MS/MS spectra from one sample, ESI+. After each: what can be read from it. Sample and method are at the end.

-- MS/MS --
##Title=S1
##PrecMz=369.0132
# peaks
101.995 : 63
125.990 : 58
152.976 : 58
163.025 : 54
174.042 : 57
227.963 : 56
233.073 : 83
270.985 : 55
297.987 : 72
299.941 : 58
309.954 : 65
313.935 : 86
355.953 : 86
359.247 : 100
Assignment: Reads as inorganic or metal-containing ion. Eluted at 232 s.

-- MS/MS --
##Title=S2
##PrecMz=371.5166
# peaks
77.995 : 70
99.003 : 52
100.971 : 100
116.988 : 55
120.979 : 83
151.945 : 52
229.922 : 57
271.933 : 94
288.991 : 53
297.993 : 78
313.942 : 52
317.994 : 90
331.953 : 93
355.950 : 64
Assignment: Reads as inorganic or metal-containing ion. Eluted at 300 s.

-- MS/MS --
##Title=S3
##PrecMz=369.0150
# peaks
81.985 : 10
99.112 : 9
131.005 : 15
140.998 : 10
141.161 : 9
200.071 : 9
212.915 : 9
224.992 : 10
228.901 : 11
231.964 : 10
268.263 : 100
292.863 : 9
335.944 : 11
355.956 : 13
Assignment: Reads as inorganic or metal-containing ion. Eluted at 361 s.

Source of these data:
Species: Rattus norvegicus
Mass spectrometer: maXis
Run details: blank injection
Run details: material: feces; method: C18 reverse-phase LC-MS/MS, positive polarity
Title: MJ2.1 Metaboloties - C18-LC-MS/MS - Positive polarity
Keywords: MJ2.1 metabolites
